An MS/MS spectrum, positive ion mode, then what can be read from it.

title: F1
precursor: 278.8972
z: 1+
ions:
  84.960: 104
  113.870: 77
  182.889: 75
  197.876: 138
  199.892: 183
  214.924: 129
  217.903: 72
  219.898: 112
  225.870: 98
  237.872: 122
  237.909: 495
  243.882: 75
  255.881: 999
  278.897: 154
Reads as inorganic or metal-containing ion. Estimated probability 0.80. Retention 14.4 min.

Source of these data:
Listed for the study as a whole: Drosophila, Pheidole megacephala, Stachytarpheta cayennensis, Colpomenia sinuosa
Instrument: Q Exactive
Preparation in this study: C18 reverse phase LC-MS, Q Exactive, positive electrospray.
Sample: extract: methanol-water (7:3); method: C18 reverse phase, positive mode, Q Exactive; latitude and longitude as deposited: 21.62 N, 158.01 W
Project: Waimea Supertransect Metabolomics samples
